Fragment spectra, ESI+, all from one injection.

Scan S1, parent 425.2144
121.0631	26	C6H10NaO+
123.0419	83
137.0563	25
163.0737	26	C8H12NaO2+
177.0871	24
179.0667	36
179.1047	25	C9H16NaO2+
181.0831	68	C8H14NaO3+
183.0629	25	C7H12NaO4+
193.0831	45	C9H14NaO3+
195.0984	37	C9H16NaO3+
209.0794	27	C9H14NaO4+
221.1128	26
223.0960	42	C12H15O4+
237.1089	100	C11H18NaO4+
251.1241	28
255.1214	31	C11H20NaO5+
295.1511	66	C14H24NaO5+
365.1938	28	C18H30NaO6+ (C2H4O2 lost)
423.1975	24
423.2288	25
425.2128	38	C20H34NaO8+ (precursor)
Assignment: Ion C20H34NaO8+, likely [M+Na]+ of C20H34O8; structure open. tR 10.6 min.

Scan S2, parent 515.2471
121.0626	30	C6H7N3+•
123.0419	100
137.0564	54
165.0524	19
179.0688	30
181.0847	51	C8H11N3O2+•
183.0623	20
193.0854	24	C11H13O3+
195.0989	67	C7H11N6O+
197.0794	62	C8H11N3O3+•
209.0787	43	C7H9N6O2+
223.0935	24
237.1109	73	C11H15N3O3+•
251.1287	32
253.1028	24	C8H17N2O7+
255.1182	60
267.1194	33
295.1505	24
311.1456	37
325.1597	19
513.2606	23
515.2432	19	C21H35N6O9+ (precursor)
Assignment: Best ion formula, uncertain: C21H35N6O9+. This spectrum alone may not be enough to confirm it. tR 10.7 min.

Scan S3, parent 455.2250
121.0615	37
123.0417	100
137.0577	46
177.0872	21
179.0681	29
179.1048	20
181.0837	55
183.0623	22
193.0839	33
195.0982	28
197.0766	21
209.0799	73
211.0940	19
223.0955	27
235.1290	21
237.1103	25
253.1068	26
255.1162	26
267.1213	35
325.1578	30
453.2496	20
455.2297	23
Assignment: Ion C21H36NaO9+, likely [M+Na]+ of C21H36O9; structure open. tR 10.4 min.

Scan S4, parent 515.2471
121.0614	21
123.0413	100
137.0580	46	C6H10NaO2+
138.0638	18
163.0739	18	C8H12NaO2+
179.0675	24	C8H12NaO3+
181.0844	61	C8H14NaO3+
183.0627	28	C7H12NaO4+
193.0839	23	C9H14NaO3+
195.0994	41	C9H16NaO3+
197.0770	51
209.0787	36	C9H14NaO4+
211.0939	17	C9H16NaO4+
237.1102	47	C11H18NaO4+
237.1466	17	C12H22NaO3+
251.1233	22
253.1414	22	C12H22NaO4+
255.1196	41	C11H20NaO5+
267.1186	21
295.1519	18	C14H24NaO5+
311.1466	26	C14H24NaO6+
325.1626	22	C15H26NaO6+
Assignment: Best ion formula, uncertain: C23H40NaO11+. A better scan would help confirm this. tR 11.3 min.

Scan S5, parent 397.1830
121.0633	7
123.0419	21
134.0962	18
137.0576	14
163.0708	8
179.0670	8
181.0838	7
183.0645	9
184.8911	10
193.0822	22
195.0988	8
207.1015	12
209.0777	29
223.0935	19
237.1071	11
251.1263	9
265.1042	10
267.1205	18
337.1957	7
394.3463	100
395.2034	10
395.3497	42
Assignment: Best ion formula, uncertain: C18H30NaO8+. Some main peaks are unassigned, so the spectrum may be mixed. tR 9.6 min.

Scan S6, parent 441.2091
121.0635	29	C6H10NaO+
123.0421	100
137.0573	44	C6H10NaO2+
163.0724	23	C8H12NaO2+
165.0507	34
179.0696	34	C10H11O3+
179.1032	24
181.0833	63	C8H14NaO3+
183.0624	49	C7H12NaO4+
193.0815	34
195.0986	42	C9H16NaO3+
197.0781	38	C8H14NaO4+
209.0802	38	C11H13O4+
221.1153	23	C11H18NaO3+
223.0919	29
237.1095	89	C11H18NaO4+
251.1247	56	C12H20NaO4+
255.1199	71	C11H20NaO5+
267.1231	26	C14H19O5+
295.1526	26	C14H24NaO5+
311.1440	30
439.2307	30
Assignment: Ion C20H34NaO9+, likely [M+Na]+ of C20H34O9; structure open. A better scan would help confirm this. tR 10.4 min.

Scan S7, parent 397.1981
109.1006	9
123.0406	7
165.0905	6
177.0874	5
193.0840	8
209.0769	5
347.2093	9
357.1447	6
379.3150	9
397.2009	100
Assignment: Best ion formula, uncertain: C22H30NaO5+. tR 6.2 min.

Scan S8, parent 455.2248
121.0625	19	C6H10NaO+
123.0418	100
137.0573	62	C6H10NaO2+
179.0692	21
181.0836	35	C8H14NaO3+
183.0612	28
191.0689	19	C9H12NaO3+
193.0835	32	C9H14NaO3+
195.0993	21	C9H16NaO3+
197.0761	27
207.0985	31	C10H16NaO3+
209.0786	58	C9H14NaO4+
235.1296	32
237.1096	30	C11H18NaO4+
249.1098	18	C12H18NaO4+
251.1202	21
255.1184	20
267.1207	33	C12H20NaO5+
269.1348	22
295.1510	18	C14H24NaO5+
325.1611	29	C15H26NaO6+
453.2047	18
Assignment: Ion C21H36NaO9+, likely [M+Na]+ of C21H36O9; structure open. tR 10.8 min.

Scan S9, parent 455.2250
121.0620	28	C6H10NaO+
123.0420	100
137.0567	36	C6H10NaO2+
163.0740	27	C8H12NaO2+
165.0519	21	C7H10NaO3+
179.0684	30	C8H12NaO3+
181.0836	52	C8H14NaO3+
183.0616	21
193.0839	30	C9H14NaO3+
197.0782	54	C8H14NaO4+
209.0796	64	C9H14NaO4+
211.0918	21
223.0925	22
237.1090	26	C11H18NaO4+
251.1276	25	C14H19O4+
255.1201	38	C11H20NaO5+
267.1195	39	C12H20NaO5+
295.1538	22	C16H23O5+
325.1624	27	C15H26NaO6+
453.2109	21
453.2506	19
455.2248	19	C21H36NaO9+ (precursor)
Assignment: Ion C21H36NaO9+, likely [M+Na]+ of C21H36O9; structure open. tR 10.9 min.

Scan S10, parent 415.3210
95.0865	18	C7H11+
105.0662	17
109.1023	17
119.0857	29	C9H11+
133.1010	26	C10H13+
135.1149	24
145.1008	26	C11H13+
147.1177	35	C11H15+
159.1178	27	C12H15+
161.1331	18	C12H17+
171.1184	20
173.1325	17	C13H17+
187.1491	21	C14H19+
199.1467	31
201.1635	20	C15H21+
215.1814	23
227.1801	34	C17H23+
255.2097	24
397.3109	100	C27H41O2+ (H2O lost)
398.3128	49
399.3265	49
415.3174	23	C27H43O3+ (precursor)
Assignment: Ion C27H43O3+, likely [M+H]+ of C27H42O3; structure open. Likely class: Steroids and steroid derivatives. tR 6.3 min.

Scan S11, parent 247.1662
83.0593	6
107.0597	5	C6H7N2+
124.0875	100	C6H10N3+
125.0900	10
148.0867	29	C8H10N3+ (C4H9N3 lost)
149.0905	7
165.1143	7	C8H13N4+ (C4H6N2 lost)
189.1159	6
Assignment: Best ion formula, uncertain: C12H19N6+. tR 8.8 min.

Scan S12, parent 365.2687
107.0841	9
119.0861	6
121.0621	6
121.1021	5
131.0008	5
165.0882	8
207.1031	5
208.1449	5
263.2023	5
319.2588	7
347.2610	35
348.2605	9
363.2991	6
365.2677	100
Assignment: Best ion formula, uncertain: C22H37O4+. tR 6.4 min.

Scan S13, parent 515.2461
121.0632	20	C6H7N3+•
123.0422	100
137.0571	52
179.0679	21	C6H7N6O+
181.0832	66	C6H9N6O+
183.0615	29	C4H11N2O6+
193.0881	21	C14H11N+•
195.0999	45	C7H11N6O+
197.0785	44	C6H9N6O2+
209.0785	39	C7H9N6O2+
211.0924	33	C6H15N2O6+
223.0942	23	C8H11N6O2+
237.1097	37	C9H13N6O2+
251.1248	26
255.1201	72
267.1195	19
269.1370	28	C10H17N6O3+
295.1538	22	C16H23O5+
311.1476	25	C12H19N6O4+
325.1625	24	C13H21N6O4+
513.2643	26
515.2476	23	C21H35N6O9+ (precursor)
Assignment: Best ion formula, uncertain: C21H35N6O9+. This spectrum alone may not be enough to confirm it. tR 10.2 min.

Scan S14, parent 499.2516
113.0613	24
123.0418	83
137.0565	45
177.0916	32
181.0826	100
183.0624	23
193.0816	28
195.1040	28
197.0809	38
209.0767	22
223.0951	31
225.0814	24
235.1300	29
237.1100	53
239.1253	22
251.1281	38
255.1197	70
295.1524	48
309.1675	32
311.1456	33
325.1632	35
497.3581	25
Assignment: No confident match or formula. tR 7.6 min.

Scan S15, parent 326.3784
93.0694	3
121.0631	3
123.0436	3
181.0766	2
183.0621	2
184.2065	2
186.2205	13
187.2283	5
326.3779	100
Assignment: Ion formula C22H48N+; adduct and structure open. A better scan would help confirm this. tR 7.1 min.

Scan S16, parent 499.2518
90.9780	30
123.0415	100
137.0575	46	C6H10NaO2+
158.9644	58
177.0900	36
179.0691	31
181.0845	97	C8H14NaO3+
193.0845	33	C9H14NaO3+
195.0979	44
197.0767	49
223.0935	29	C10H16NaO4+
226.9506	30
235.1310	42	C12H20NaO3+
237.1085	57
251.1259	47	C12H20NaO4+
253.1044	30	C11H18NaO5+
255.1214	58	C11H20NaO5+
267.1218	31
295.1510	51	C14H24NaO5+
325.1598	29
369.1882	36	C17H30NaO7+
497.2649	39
Assignment: Best ion formula, uncertain: C23H40NaO10+. A better scan would help confirm this. tR 11.0 min.

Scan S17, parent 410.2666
98.9835	15	H4O4P+
155.0100	17	C3H8O5P+
175.1525	5
181.0850	5
223.0990	6
237.1126	13
238.2528	100	C16H32N+
239.2561	20
256.2646	33	C16H34NO+
336.2301	9	C16H35NO4P+ (C3H6O2 lost)
343.1915	5
361.1886	9
362.1974	6
392.2568	8	C19H39NO5P+ (H2O lost)
410.2712	12	C19H41NO6P+ (precursor)
Assignment: Probably LPE O-14:1, C19H40NO6P, as [M+H]+. tR 5.7 min.

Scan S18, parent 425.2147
121.0628	38	C6H10NaO+
123.0420	82
137.0569	45	C6H10NaO2+
163.0738	22	C8H12NaO2+
177.0876	31
179.0683	38	C8H12NaO3+
179.1054	20	C9H16NaO2+
181.0837	68	C8H14NaO3+
183.0615	45
193.0832	27	C9H14NaO3+
195.0989	57	C9H16NaO3+
209.0792	19	C9H14NaO4+
221.1146	19	C11H18NaO3+
223.0938	43	C10H16NaO4+
235.1319	32
237.1102	100	C11H18NaO4+
255.1226	31	C13H19O5+
277.1418	19	C14H22NaO4+
293.1364	25	C14H22NaO5+
295.1506	68	C14H24NaO5+
423.2343	20
425.2126	40	C20H34NaO8+ (precursor)
Assignment: Ion C20H34NaO8+, likely [M+Na]+ of C20H34O8; structure open. tR 11.2 min.

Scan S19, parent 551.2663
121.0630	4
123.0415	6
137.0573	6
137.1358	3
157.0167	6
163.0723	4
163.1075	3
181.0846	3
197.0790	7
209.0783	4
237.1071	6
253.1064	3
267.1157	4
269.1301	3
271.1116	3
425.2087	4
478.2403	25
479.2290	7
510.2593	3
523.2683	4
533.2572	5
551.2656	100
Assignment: Mass differences fit H2O to 533.2572. Low-mass fragments fit 163.1075 C6H15N2O3+. tR 7.4 min.

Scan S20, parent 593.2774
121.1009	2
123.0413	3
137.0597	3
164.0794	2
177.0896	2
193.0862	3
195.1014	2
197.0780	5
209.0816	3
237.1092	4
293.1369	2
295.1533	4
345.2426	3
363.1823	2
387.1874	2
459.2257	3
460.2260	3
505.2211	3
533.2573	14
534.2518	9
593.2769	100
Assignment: Mass differences fit C2H4O2 to 533.2573. Low-mass fragments fit 121.1009 C9H13+. tR 7.9 min.

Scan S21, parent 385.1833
121.0627	35	C6H10NaO+
123.0423	44
137.0576	17	C6H10NaO2+
138.0645	13
163.0734	17	C8H12NaO2+
165.0506	9
179.0684	12	C8H12NaO3+
179.1034	13
181.0829	28	C8H14NaO3+
183.0627	55	C7H12NaO4+
193.0823	10
195.0988	19	C9H16NaO3+
197.0786	30	C8H14NaO4+
209.0786	10	C9H14NaO4+
223.0944	11	C10H16NaO4+
237.1084	12
253.1426	9	C14H21O4+
255.1200	100	C11H20NaO5+
256.1238	15
295.1516	10	C14H24NaO5+ (C3H6O3 lost)
311.1501	10	C16H23O6+ (CH7NaO2 lost)
385.1821	11	C17H30NaO8+ (precursor)
Assignment: Best ion formula, uncertain: C17H30NaO8+. tR 10.4 min.

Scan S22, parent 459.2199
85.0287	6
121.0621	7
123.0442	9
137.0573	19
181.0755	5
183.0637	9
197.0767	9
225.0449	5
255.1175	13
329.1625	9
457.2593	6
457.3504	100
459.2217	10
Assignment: Likely magnesium adduct ion: MgC16H38N3O8Cl+. A better scan would help confirm this. tR 7.6 min.

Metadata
Source: Ceratotherium simum simum
Acquired on: maXis
Study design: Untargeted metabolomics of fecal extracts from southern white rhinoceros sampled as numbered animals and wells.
Sample metadata: extract: methanol; method: C18 RP-UHPLC, positive mode, Bruker maXis Impact; material: feces
Title: SD Zoo - TheWilds - Maxis
